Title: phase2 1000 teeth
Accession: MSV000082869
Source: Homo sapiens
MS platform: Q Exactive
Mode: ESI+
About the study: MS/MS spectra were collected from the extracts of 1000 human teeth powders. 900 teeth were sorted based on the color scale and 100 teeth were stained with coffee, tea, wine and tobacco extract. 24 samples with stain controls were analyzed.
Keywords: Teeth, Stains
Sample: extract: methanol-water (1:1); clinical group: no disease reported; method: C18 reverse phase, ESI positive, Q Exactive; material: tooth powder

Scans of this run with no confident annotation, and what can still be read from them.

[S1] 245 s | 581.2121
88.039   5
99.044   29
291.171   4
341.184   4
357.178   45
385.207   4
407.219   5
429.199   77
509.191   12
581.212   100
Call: Fragments with one fitting formula: 99.044 C5H7O2+, 88.039 C3H6NO2+. No confident formula. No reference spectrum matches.

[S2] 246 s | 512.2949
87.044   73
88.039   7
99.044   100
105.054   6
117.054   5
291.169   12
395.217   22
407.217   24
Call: Ranked ion formulas (unconfirmed): C25H42N3O8+ 0.61. Top candidate: [M+H]+ of C25H41N3O8. Under C25H42N3O8+: fragment formulas: 407.217 C21H31N2O6+, 395.217 C20H31N2O6+, 291.169 C16H23N2O3+, 117.054 C5H9O3+, 105.054 C4H9O3+, 99.044 C5H7O2+, 88.039 C3H6NO2+, 87.044 C4H7O2+. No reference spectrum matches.

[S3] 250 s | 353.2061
99.044   100 "C5H7O2+"
117.054   12 "C5H9O3+"
264.159   34 "C15H22NO3+ (C3H7NO2 lost)"
Call: Best ion formula, uncertain: C18H29N2O5+.

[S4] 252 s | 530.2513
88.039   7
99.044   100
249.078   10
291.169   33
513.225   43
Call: Neutral losses: NH3 to 513.225. Ranked ion formulas (unconfirmed): C24H40N3O8S+ 0.87. Under C24H40N3O8S+: main product ions: 513.225 C24H37N2O8S+, 291.169 C16H23N2O3+, 249.078 C10H17O5S+, 99.044 C5H7O2+, 88.039 C3H6NO2+. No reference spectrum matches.

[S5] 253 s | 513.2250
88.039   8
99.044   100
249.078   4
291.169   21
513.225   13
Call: Fragments with one fitting formula: 99.044 C5H7O2+, 88.039 C3H6NO2+. Ranked ion formulas (unconfirmed): C24H37N2O8S+ 0.22. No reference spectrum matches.

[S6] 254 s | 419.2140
289.188   11 "C15H26N2NaO2+ (C5H6O4 lost)"
331.198   2 "C17H28N2NaO3+ (C3H4O3 lost)"
333.177   15 "C16H26N2NaO4+ (C4H6O2 lost)"
337.211   1 "C18H29N2O4+ (C2H3NaO2 lost)"
359.193   31 "C18H28N2NaO4+ (C2H4O2 lost)"
375.225   1
419.214   100 "C20H32N2NaO6+ (precursor)"
Call: Ion C20H32N2NaO6+, likely [M+Na]+ of C20H32N2O6; structure open.

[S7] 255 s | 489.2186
287.172   6 "C15H24N2NaO2+"
331.162   4 "C16H24N2NaO4+ (C7H10O4 lost)"
341.183   4 "C18H26N2NaO3+ (C5H8O5 lost)"
357.178   39 "C18H26N2NaO4+ (C5H8O4 lost)"
359.193   3 "C18H28N2NaO4+ (C5H6O4 lost)"
401.204   4 "C20H30N2NaO5+ (C3H4O3 lost)"
403.183   5 "C19H28N2NaO6+ (C4H6O2 lost)"
417.198   35 "C20H30N2NaO6+ (C3H4O2 lost)"
429.198   19 "C21H30N2NaO6+ (C2H4O2 lost)"
489.219   100 "C23H34N2NaO8+ (precursor)"
Call: Ion C23H34N2NaO8+, likely [M+Na]+ of C23H34N2O8; structure open. Class: Carboxylic acids and derivatives.

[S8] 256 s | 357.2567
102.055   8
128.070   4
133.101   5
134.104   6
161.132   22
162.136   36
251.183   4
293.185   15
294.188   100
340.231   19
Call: Best ion formula, uncertain: C18H34N3O4+. The selected precursor is its M+1 isotope peak.

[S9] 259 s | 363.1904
88.039   4 "C3H6NO2+"
99.044   100 "C5H7O2+"
117.054   10 "C5H9O3+"
291.169   13 "C16H23N2O3+ (C3H4O2 lost)"
Call: Ion C19H27N2O5+, likely [M+H]+ of C19H26N2O5; structure open.

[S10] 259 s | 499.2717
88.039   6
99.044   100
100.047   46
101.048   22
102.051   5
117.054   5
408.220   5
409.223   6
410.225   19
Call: Fragments with one fitting formula: 99.044 C5H7O2+, 88.039 C3H6NO2+. No confident formula. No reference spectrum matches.

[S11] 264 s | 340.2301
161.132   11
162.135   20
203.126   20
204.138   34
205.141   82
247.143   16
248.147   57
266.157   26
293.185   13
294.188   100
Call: Best ion formula, uncertain: C18H31N2O4+. The selected precursor is its M+1 isotope peak.

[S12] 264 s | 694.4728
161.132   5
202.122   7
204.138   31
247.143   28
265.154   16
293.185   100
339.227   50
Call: Fragments with one fitting formula: 161.132 C12H17+. No confident formula. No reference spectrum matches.

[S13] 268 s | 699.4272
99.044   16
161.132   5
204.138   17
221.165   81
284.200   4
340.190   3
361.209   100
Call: Fragments with one fitting formula: 161.132 C12H17+, 99.044 C5H7O2+. No confident formula. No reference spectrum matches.

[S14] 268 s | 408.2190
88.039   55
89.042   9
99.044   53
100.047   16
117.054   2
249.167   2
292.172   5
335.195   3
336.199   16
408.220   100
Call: Ion C21H31N2O6+, likely [M+H]+ of C21H30N2O6; structure open. The selected precursor is its M+1 isotope peak.

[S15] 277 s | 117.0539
76.039   54
89.079   8
99.044   100 "C5H7O2+ (H2O lost)"
100.039   6
100.076   4
100.112   8
Call: Best ion formula, uncertain: C5H9O3+. Possibly formed in the source.

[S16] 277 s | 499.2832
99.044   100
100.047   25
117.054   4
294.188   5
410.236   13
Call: Fragments with one fitting formula: 99.044 C5H7O2+. Ranked ion formulas (unconfirmed): C25H43N2O6S+ 0.16. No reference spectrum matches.

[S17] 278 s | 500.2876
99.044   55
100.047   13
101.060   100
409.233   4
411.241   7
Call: Fragments with one fitting formula: 101.060 C5H9O2+, 99.044 C5H7O2+. No confident formula. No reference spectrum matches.

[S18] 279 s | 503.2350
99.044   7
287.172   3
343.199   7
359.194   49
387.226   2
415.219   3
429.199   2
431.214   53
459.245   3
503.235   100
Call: Fragments with one fitting formula: 99.044 C5H7O2+. Ranked ion formulas (unconfirmed): C24H36N2NaO8+ 0.43. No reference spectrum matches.

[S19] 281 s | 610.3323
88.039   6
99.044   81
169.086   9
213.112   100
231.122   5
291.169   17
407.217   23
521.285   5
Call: Fragments with one fitting formula: 99.044 C5H7O2+, 88.039 C3H6NO2+. Ranked ion formulas (unconfirmed): C30H48N3O10+ 0.34. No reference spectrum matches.

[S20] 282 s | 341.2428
81.070   5 "C6H9+"
100.075   8 "C5H10NO+"
102.055   4
107.085   14 "C8H11+"
121.101   7 "C9H13+"
163.148   4
206.153   100 "C13H20NO+ (C5H13NO3 lost)"
223.180   5 "C13H23N2O+ (C5H10O3 lost)"
267.169   14 "C14H23N2O3+ (C4H10O lost)"
295.200   45 "C16H27N2O3+ (C2H6O lost)"
Call: Ion C18H33N2O4+, likely [M+H]+ of C18H32N2O4; structure open.

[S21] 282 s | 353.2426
161.132   14 "C12H17+ (C7H16N2O4 lost)"
204.138   18 "C13H18NO+ (C6H15NO3 lost)"
218.154   100 "C14H20NO+ (C5H13NO3 lost)"
221.165   14 "C13H21N2O+ (C6H12O3 lost)"
261.159   21
265.154   16 "C14H21N2O3+ (C5H12O lost)"
267.206   14 "C15H27N2O2+ (C4H6O2 lost)"
279.170   29 "C15H23N2O3+ (C4H10O lost)"
293.185   18 "C16H25N2O3+ (C3H8O lost)"
307.201   77 "C17H27N2O3+ (C2H6O lost)"
Call: Ion C19H33N2O4+, likely [M+H]+ of C19H32N2O4; structure open.

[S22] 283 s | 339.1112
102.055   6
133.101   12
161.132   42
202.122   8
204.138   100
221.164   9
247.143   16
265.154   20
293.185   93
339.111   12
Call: Fragments with one fitting formula: 161.132 C12H17+, 133.101 C10H13+, 102.055 C4H8NO2+. No confident formula. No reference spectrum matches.

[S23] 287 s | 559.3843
102.055   14 "C4H8NO2+"
128.070   15 "C6H10NO2+"
133.101   14 "C10H13+"
161.132   61 "C12H17+"
204.138   12 "C13H18NO+"
221.165   44 "C13H21N2O+"
250.180   12 "C15H24NO2+"
267.206   100 "C15H27N2O2+"
513.342   30 "C29H45N4O4+ (C2H6O lost)"
559.384   12 "C31H51N4O5+ (precursor)"
Call: Ion C31H51N4O5+, likely [M+H]+ of C31H50N4O5; structure open.

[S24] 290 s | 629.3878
99.044   100 "C5H7O2+"
161.132   18 "C12H17+"
204.138   12 "C13H18NO+"
221.164   53 "C13H21N2O+"
265.190   8 "C15H25N2O2+"
267.206   32 "C15H27N2O2+"
337.211   15 "C18H29N2O4+"
511.327   11 "C29H43N4O4+ (C5H10O3 lost)"
513.342   13 "C29H45N4O4+ (C5H8O3 lost)"
583.348   9 "C32H47N4O6+ (C2H6O lost)"
Call: Best ion formula, uncertain: C34H53N4O7+.

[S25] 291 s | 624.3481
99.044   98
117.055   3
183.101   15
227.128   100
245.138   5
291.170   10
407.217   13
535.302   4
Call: Fragments with one fitting formula: 99.044 C5H7O2+. Ranked ion formulas (unconfirmed): C31H50N3O10+ 0.27. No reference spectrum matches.

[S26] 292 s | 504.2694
88.039   4 "C3H6NO2+"
99.044   100 "C5H7O2+"
117.054   6 "C5H9O3+"
125.059   16 "C7H9O2+"
204.138   6 "C13H18NO+"
247.144   3
291.169   10 "C16H23N2O3+"
371.196   7 "C21H27N2O4+ (C5H11NO3 lost)"
415.222   23 "C23H31N2O5+ (C3H7NO2 lost)"
Call: Best ion formula, uncertain: C26H38N3O7+.

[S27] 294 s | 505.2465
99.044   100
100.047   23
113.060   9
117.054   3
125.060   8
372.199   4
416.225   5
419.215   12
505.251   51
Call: Fragments with one fitting formula: 125.060 C7H9O2+, 113.060 C6H9O2+, 99.044 C5H7O2+. No confident formula. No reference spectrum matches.

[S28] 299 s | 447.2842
86.096   4
99.044   100 "C5H7O2+"
119.085   5 "C9H11+"
128.107   6 "C7H14NO+"
140.107   4
161.132   3
331.237   67 "C20H31N2O2+ (C5H8O3 lost)"
375.264   16 "C22H35N2O3+ (C3H4O2 lost)"
Call: Ion C25H39N2O5+, likely [M+H]+ of C25H38N2O5; structure open. Class: Carboxylic acids and derivatives.

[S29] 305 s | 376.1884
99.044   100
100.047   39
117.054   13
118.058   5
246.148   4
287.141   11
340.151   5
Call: Fragments with one fitting formula: 117.054 C5H9O3+, 99.044 C5H7O2+. No confident formula. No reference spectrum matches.

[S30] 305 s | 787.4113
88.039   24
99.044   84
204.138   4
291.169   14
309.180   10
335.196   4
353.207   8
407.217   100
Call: Fragments with one fitting formula: 99.044 C5H7O2+, 88.039 C3H6NO2+. No confident formula. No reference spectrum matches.

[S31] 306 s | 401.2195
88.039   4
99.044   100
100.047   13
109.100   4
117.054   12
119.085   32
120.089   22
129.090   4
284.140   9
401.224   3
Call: Fragments with one fitting formula: 119.085 C9H11+, 117.054 C5H9O3+, 99.044 C5H7O2+. No confident formula. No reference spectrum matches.

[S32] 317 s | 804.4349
88.039   16 "C3H6NO2+"
99.044   98 "C5H7O2+"
113.059   15 "C6H9O2+"
204.138   4
291.169   22 "C16H23N2O3+"
309.179   10 "C16H25N2O4+"
335.195   4
407.216   100 "C21H31N2O6+"
Call: Best ion formula, uncertain: C40H62N5O12+.

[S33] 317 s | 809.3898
88.039   8 "C3H6NO2+"
99.044   16 "C5H7O2+"
287.172   27
341.183   10 "C18H26N2NaO3+"
357.178   57 "C18H26N2NaO4+"
359.194   13 "C18H28N2NaO4+"
403.183   14
429.199   57
737.372   18
809.392   100 "C40H58N4NaO12+ (precursor)"
Call: Best ion formula, uncertain: C40H58N4NaO12+.

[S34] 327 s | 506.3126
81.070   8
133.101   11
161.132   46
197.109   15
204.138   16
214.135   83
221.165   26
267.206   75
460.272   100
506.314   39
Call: Neutral losses: C2H6O to 460.272. Fragments with one fitting formula: 161.132 C12H17+, 133.101 C10H13+, 81.070 C6H9+. No confident formula. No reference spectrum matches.
